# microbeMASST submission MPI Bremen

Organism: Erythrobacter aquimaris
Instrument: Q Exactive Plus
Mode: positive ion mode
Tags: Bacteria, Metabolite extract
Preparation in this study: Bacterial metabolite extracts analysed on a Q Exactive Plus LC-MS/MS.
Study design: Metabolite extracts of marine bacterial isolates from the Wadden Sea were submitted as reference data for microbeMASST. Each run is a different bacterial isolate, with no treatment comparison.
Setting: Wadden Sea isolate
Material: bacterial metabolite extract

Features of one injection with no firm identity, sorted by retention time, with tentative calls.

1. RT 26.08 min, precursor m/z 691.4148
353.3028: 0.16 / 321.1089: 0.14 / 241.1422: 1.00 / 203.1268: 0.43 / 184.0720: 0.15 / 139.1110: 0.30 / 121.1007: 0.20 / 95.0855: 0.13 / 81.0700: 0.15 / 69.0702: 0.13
By mass alone: 121.1007 C9H13+, 95.0855 C7H11+, 81.0700 C6H9+, 69.0702 C5H9+. Candidate ion formulas, none certain: C40H60NaO8+ (score 0.12, explains 97%). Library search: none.

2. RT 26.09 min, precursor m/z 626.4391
528.4731: 1.00 C33H63NNaO2+ loss of H2O4S / 354.2057: 0.24 C17H33NNaO3S+ / 250.2526: 0.10 C17H32N+ / 237.2202: 0.09 C16H29O+ / 145.0601: 0.20 / 130.0497: 0.10 C5H8NO3+ / 116.0898: 0.08 / 115.0863: 0.53 / 106.0497: 0.13 C3H8NO3+ / 70.0654: 0.14 C4H8N+
Ion C33H65NNaO6S+, likely [M+Na]+ of C33H65NO6S; structure open.
Chance of each structure for C33H65NO6S [M+Na]+: CC(C)CCCCCCCCCC=CC(O)C(CS(=O)(=O)O)NC(=O)C(O)CCCCCCCCCCCC(C)C (in silico): 18%; CCCCCCCCCCCCC=CC(O)C(CS(=O)(=O)O)NC(=O)C(O)CCCCCCCCCCCCCC: 4%; none of these: 78%

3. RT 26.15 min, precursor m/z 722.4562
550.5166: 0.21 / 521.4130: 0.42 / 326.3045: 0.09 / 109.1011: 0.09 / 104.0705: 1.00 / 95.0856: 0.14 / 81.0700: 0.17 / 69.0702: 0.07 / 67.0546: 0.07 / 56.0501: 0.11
By mass alone: 109.1011 C8H13+, 104.0705 C4H10NO2+, 95.0856 C7H11+, 81.0700 C6H9+, 69.0702 C5H9+, 67.0546 C5H7+, 56.0501 C3H6N+. Candidate ion formulas, none certain: C36H69NO11P+ (score 0.40, explains 97%). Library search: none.
